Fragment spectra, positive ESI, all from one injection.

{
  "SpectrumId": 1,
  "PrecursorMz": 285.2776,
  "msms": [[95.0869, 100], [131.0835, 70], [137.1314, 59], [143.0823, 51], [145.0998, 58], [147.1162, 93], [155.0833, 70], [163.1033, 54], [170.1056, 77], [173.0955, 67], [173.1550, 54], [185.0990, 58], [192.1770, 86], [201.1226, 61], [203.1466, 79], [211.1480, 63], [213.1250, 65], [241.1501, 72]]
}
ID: Tentative composition C18H37O2+. Some main peaks are unassigned, so the spectrum may be mixed. It comes off at 406 s.

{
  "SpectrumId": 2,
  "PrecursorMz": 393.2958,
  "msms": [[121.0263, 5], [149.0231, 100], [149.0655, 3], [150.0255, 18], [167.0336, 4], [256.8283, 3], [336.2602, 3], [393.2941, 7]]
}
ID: C22H42NaO4+; most likely C22H42O4 as [M+Na]+. No structure assigned. It comes off at 423 s.

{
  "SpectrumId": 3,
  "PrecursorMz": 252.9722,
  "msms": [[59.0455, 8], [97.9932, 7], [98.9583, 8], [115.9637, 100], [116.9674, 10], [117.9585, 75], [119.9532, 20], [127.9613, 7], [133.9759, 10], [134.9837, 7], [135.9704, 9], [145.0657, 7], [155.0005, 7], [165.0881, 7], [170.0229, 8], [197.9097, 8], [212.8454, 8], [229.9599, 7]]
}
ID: Reads as inorganic or metal-containing ion. This scan alone may not settle the call. Estimated probability 0.76. It comes off at 239 s.

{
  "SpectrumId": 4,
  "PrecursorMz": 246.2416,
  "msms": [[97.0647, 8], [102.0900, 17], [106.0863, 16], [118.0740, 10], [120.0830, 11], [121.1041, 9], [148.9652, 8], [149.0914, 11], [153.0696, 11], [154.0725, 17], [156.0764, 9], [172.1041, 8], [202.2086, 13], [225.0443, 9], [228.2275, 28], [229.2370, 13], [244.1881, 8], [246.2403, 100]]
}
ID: Tentative composition C14H32NO2+. This scan alone may not settle the call. It comes off at 109 s.

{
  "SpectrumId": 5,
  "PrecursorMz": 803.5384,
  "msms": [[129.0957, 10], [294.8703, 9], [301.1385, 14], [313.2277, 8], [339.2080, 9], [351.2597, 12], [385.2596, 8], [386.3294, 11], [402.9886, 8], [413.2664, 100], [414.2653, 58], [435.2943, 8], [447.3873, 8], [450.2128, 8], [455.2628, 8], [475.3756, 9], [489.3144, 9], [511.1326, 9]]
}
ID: Tentative composition C48H76NaO8+. Estimated probability 0.54. It comes off at 424 s.
Annotated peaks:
  m/z 489.3144 C27H46NaO6+
  m/z 447.3873 C29H51O3+
  m/z 301.1385 C16H22NaO4+

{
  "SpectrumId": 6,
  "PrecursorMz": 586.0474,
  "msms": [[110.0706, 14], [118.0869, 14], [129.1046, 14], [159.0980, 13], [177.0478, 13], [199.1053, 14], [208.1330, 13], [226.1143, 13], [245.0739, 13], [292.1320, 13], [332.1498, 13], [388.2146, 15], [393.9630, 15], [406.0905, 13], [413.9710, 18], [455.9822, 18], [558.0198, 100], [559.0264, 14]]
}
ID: Neutral losses: C2H4 to 558.0198. Low-mass fragments fit 118.0869 C5H12NO2+. No confident formula. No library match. It comes off at 575 s.

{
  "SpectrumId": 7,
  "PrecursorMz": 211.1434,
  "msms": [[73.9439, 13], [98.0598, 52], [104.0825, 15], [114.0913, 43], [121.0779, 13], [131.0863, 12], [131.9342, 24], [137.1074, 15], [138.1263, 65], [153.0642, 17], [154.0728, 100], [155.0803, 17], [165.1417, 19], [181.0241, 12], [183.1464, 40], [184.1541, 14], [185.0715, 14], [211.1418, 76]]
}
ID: Tentatively Cyclo(proline-leucine), CC(C)CC1NC(=O)C2CCCN2C1=O or a related isomer (C11H18N2O2, [M+H]+). Estimated probability 0.56. It comes off at 64 s.
Chance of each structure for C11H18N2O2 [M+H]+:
  56% Cyclo(proline-leucine), CC(C)CC1NC(=O)C2CCCN2C1=O
  44% not listed
Annotated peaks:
  m/z 211.1418 precursor
  m/z 155.0803 C7H11N2O2+
  m/z 153.0642 C7H9N2O2+
  m/z 138.1263 C9H16N+
  m/z 137.1074 C8H13N2+
  m/z 131.0863 C10H11+
  m/z 121.0779 C7H9N2+
  m/z 114.0913 C6H12NO+
  m/z 98.0598 C5H8NO+

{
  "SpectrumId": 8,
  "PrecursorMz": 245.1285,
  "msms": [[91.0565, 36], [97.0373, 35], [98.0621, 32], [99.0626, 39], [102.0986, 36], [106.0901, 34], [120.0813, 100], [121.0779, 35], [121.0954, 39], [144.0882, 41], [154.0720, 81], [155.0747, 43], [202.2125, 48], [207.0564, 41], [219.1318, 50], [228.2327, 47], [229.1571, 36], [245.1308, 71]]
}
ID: Tentatively cyclo(L-Phe-D-Pro), O=C1NC(Cc2ccccc2)C(=O)N2CCCC12 or a related isomer (C14H16N2O2, [M+H]+). Some main peaks are unassigned, so the spectrum may be mixed. It comes off at 108 s.

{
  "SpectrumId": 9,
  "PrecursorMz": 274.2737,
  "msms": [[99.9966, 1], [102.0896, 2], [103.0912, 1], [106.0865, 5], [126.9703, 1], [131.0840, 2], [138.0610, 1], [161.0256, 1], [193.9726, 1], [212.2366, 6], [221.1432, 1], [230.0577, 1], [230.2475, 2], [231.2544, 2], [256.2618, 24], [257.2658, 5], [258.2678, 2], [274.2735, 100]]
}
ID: Tentative composition C16H36NO2+. Estimated probability 0.89. It comes off at 600 s.
Chance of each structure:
  22% Palmitic acid, CCCCCCCCCCCCCCCC(=O)O as [M+NH4]+
  4% Lauryldiethanolamine, CCCCCCCCCCCCN(CCO)CCO as [M+H]+
  74% not listed
Annotated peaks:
  m/z 274.2735 precursor
  m/z 256.2618 C16H34NO+
  m/z 230.2475 C14H32NO+
  m/z 212.2366 C14H30N+
  m/z 106.0865 C4H12NO2+
  m/z 102.0896 C5H12NO+

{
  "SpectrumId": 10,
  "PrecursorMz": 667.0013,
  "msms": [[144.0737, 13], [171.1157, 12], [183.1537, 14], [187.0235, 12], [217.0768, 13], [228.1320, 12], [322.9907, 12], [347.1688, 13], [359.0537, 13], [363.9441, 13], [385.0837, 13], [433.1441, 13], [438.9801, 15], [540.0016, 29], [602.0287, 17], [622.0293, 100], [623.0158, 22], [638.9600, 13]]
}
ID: Neutral losses: CO2 to 623.0158. No confident formula. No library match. It comes off at 336 s.

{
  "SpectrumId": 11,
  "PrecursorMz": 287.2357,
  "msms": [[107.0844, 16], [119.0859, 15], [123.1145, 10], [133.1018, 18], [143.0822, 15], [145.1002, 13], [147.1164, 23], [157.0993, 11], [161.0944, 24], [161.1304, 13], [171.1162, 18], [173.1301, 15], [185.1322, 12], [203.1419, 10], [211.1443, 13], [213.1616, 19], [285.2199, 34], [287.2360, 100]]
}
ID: Composition C20H31O+; not identified further. Estimated probability 1.00. It comes off at 175 s.
Annotated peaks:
  m/z 287.2360 precursor
  m/z 213.1616 C16H21+
  m/z 203.1419 C14H19O+
  m/z 185.1322 C14H17+
  m/z 171.1162 C13H15+
  m/z 161.0944 C11H13O+
  m/z 147.1164 C11H15+
  m/z 145.1002 C11H13+
  m/z 133.1018 C10H13+
  m/z 119.0859 C9H11+
  m/z 107.0844 C8H11+

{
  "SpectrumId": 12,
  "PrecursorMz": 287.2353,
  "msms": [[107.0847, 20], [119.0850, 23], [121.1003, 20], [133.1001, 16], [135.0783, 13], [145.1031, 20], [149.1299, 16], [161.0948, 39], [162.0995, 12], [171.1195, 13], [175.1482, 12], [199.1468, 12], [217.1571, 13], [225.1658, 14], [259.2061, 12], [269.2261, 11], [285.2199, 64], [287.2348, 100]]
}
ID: Composition C20H31O+; not identified further. Estimated probability 1.00. It comes off at 414 s.
Annotated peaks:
  m/z 287.2348 precursor
  m/z 269.2261 C20H29+
  m/z 259.2061 C18H27O+
  m/z 225.1658 C17H21+
  m/z 217.1571 C15H21O+
  m/z 199.1468 C15H19+
  m/z 175.1482 C13H19+
  m/z 161.0948 C11H13O+
  m/z 145.1031 C11H13+
  m/z 133.1001 C10H13+
  m/z 121.1003 C9H13+
  m/z 119.0850 C9H11+
  m/z 107.0847 C8H11+

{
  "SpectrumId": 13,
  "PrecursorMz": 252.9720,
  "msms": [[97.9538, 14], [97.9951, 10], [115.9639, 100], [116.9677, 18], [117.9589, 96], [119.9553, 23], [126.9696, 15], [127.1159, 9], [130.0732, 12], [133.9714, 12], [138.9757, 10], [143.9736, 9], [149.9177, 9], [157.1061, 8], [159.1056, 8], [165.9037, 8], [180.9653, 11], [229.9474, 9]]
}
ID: Reads as inorganic or metal-containing ion. This scan alone may not settle the call. Estimated probability 0.77. It comes off at 479 s.

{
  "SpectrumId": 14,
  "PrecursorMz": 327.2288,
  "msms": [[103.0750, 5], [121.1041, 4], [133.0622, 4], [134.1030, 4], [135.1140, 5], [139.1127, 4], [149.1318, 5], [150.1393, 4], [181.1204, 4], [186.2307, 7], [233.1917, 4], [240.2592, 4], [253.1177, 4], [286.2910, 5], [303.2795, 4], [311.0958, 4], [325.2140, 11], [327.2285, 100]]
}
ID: Tentative composition C20H32NaO2+. Another ion of the same compound would help confirm this. It comes off at 396 s.

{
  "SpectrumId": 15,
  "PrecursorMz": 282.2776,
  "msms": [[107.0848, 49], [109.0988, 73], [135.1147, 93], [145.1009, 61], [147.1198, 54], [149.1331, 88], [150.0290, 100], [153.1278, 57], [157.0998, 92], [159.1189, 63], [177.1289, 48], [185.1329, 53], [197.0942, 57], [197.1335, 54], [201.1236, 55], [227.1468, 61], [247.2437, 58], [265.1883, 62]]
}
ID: Tentative composition C18H36NO+. This scan alone may not settle the call. Some main peaks are unassigned, so the spectrum may be mixed. It comes off at 416 s.

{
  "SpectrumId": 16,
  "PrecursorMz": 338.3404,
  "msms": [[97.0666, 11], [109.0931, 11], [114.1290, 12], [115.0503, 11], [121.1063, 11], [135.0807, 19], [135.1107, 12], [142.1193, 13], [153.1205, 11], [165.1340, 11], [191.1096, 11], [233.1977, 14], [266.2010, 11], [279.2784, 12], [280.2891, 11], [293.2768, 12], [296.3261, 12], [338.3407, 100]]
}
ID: Tentative composition C22H44NO+. This scan alone may not settle the call. Some main peaks are unassigned, so the spectrum may be mixed. It comes off at 174 s.

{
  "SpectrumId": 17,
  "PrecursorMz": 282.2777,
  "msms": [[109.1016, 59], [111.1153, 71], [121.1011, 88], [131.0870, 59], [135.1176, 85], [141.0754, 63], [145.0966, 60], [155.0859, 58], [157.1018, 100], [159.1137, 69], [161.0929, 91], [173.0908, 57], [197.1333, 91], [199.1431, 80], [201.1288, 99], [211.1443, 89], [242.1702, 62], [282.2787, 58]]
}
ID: Tentative composition C18H36NO+. This scan alone may not settle the call. Some main peaks are unassigned, so the spectrum may be mixed. It comes off at 177 s.

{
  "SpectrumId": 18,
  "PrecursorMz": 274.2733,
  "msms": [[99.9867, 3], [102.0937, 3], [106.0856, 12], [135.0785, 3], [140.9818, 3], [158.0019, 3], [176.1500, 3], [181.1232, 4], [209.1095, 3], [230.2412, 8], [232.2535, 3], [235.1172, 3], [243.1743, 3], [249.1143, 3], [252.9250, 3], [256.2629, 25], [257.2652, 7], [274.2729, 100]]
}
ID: Tentative composition C16H36NO2+. It comes off at 361 s.

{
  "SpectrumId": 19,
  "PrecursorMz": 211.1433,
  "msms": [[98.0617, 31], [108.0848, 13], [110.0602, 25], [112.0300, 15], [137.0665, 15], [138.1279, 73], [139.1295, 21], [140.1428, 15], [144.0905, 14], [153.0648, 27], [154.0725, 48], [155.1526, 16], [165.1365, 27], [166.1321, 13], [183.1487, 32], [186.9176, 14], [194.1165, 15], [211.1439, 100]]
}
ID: Tentative composition C11H19N2O2+. It comes off at 98 s.

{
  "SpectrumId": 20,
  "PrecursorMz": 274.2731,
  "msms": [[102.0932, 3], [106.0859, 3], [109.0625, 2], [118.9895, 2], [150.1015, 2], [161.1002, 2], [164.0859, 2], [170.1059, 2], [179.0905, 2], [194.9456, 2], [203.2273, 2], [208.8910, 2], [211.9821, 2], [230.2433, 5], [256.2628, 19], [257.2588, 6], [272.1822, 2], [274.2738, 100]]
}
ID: Tentative composition C16H36NO2+. Estimated probability 0.68. It comes off at 119 s.
Annotated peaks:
  m/z 274.2738 precursor
  m/z 256.2628 C16H34NO+
  m/z 106.0859 C4H12NO2+
  m/z 102.0932 C5H12NO+

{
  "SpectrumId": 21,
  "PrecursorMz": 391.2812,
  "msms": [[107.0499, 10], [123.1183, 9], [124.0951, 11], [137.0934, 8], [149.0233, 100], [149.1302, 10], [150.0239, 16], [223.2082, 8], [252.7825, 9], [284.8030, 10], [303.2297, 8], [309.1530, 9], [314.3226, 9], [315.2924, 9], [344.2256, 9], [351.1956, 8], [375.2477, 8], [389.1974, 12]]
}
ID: C24H39O4+; most likely C24H38O4 as [M+H]+. No structure assigned. Likely class: Benzene and substituted derivatives. This scan alone may not settle the call. Estimated probability 0.83. It comes off at 426 s.
Annotated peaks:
  m/z 303.2297 C20H31O2+
  m/z 223.2082 C15H27O+
  m/z 149.0233 C8H5O3+
  m/z 123.1183 C9H15+
  m/z 107.0499 C7H7O+

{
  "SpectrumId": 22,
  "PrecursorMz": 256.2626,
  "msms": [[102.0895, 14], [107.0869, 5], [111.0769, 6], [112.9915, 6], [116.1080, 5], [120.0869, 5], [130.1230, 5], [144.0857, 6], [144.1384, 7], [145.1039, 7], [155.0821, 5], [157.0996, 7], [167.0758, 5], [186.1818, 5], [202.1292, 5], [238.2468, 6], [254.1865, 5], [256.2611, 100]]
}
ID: No confident formula. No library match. It comes off at 173 s.

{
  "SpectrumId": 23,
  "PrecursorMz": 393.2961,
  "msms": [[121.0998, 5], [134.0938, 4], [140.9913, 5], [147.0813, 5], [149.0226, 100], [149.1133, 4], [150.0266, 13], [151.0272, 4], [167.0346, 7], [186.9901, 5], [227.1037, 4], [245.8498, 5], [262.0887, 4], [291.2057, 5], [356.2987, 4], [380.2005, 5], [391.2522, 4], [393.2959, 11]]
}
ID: Tentative composition C22H42NaO4+. This scan alone may not settle the call. It comes off at 182 s.

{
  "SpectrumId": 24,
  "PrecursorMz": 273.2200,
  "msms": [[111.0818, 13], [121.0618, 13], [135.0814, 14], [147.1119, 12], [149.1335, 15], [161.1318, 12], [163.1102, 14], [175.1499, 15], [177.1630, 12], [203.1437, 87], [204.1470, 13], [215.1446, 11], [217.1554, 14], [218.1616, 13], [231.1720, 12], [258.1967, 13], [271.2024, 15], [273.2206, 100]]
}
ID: Tentative composition C19H29O+. Estimated probability 0.65. It comes off at 410 s.
Annotated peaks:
  m/z 273.2206 precursor
  m/z 231.1720 C16H23O+
  m/z 215.1446 C15H19O+
  m/z 203.1437 C14H19O+
  m/z 177.1630 C13H21+
  m/z 175.1499 C13H19+
  m/z 163.1102 C11H15O+
  m/z 161.1318 C12H17+
  m/z 149.1335 C11H17+
  m/z 135.0814 C9H11O+
  m/z 111.0818 C7H11O+

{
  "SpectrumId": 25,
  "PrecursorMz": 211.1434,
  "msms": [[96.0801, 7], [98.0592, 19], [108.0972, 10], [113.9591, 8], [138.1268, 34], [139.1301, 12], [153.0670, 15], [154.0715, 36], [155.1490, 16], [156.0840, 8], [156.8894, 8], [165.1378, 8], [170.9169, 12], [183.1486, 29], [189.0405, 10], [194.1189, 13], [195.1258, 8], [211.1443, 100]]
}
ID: Tentative composition C11H19N2O2+. It comes off at 323 s.

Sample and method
Acquired on: maXis
Run type: blank
Title: Cave Bacteria Metabolic Profiling
